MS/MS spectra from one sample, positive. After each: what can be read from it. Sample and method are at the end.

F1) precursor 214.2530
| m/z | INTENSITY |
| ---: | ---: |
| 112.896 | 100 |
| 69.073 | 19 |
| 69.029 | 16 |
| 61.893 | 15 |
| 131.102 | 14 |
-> Composition C14H32N+; not identified further. Some main peaks are unassigned, so the spectrum may be mixed. The spectrum may be mixed. Retention 3.2 min. Energy setting: 35.

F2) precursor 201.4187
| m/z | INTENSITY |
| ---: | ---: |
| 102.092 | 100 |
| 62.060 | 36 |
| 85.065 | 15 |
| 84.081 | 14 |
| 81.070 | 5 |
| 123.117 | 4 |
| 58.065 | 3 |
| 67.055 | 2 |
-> Unknown. The spectrum may be mixed. Retention 3.5 min. Energy setting: 35.

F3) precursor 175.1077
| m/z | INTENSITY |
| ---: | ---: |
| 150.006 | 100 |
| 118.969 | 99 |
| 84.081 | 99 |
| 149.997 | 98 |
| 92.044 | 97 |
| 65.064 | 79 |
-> Composition C7H15N2O3+; not identified further. A better scan would help confirm this. Some main peaks are unassigned, so the spectrum may be mixed. The spectrum may be mixed. Retention 6.4 min. Energy setting: 35.

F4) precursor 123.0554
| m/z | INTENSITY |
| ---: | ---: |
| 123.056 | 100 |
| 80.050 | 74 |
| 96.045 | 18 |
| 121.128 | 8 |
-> [M+H]+ of C6H6N2O; a weak lead is Nicotinamide, NC(=O)c1cccnc1 or something close to it. Retention 6.7 min. Energy setting: 35.
Fragment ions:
123.056: C6H7N2O+ (precursor)
96.045: C5H6NO+ (HCN lost)
80.050: C5H6N+ (HNCO lost)
Candidates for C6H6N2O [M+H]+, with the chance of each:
48% Nicotinamide, NC(=O)c1cccnc1
18% Isonicotinamide, NC(=O)c1ccncc1
34% something else

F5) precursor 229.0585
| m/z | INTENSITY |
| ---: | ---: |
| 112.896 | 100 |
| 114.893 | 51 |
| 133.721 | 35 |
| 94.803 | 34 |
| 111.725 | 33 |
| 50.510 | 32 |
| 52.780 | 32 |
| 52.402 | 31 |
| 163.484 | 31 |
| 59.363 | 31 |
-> Composition C7H14KN2O4+; not identified further. Another ion of the same compound would help confirm this. Some main peaks are unassigned, so the spectrum may be mixed. Retention 7.0 min. Energy setting: 35.

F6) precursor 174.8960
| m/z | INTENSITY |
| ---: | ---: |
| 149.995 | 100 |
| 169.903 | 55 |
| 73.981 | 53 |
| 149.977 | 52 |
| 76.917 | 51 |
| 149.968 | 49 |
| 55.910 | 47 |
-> Likely inorganic or metal-containing ion. Retention 7.9 min. Energy setting: 35.

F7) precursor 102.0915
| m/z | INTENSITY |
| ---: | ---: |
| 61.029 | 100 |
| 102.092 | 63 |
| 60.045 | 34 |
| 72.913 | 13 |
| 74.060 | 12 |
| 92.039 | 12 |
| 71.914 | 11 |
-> Tentative composition C5H12NO+. The call may need more than this one scan. Some main peaks are unassigned, so the spectrum may be mixed. Retention 14.7 min. Energy setting: 35.

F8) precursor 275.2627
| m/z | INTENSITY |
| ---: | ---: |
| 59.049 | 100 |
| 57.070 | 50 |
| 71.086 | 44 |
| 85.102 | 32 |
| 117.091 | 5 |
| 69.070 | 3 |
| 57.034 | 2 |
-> Small ions: 71.086 C5H11+, 59.049 C3H7O+, 57.070 C4H9+. Retention 18.8 min. Energy setting: 35.

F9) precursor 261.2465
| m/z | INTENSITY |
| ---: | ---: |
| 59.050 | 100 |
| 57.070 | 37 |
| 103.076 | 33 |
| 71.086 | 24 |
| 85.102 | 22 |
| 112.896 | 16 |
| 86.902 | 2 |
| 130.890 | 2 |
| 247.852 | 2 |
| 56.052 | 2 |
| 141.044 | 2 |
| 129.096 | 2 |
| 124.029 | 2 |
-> Small ions: 59.050 C3H7O+, 57.070 C4H9+. Retention 18.8 min. Energy setting: 35.

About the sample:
Source: Vibrio cholerae
MS platform: Thermo Fusion Orbitrap
Sample: material: bacterial cells; genotype: wild type; strain: N16961 background; method: hilic pos; sample source: Bacterial origin
Data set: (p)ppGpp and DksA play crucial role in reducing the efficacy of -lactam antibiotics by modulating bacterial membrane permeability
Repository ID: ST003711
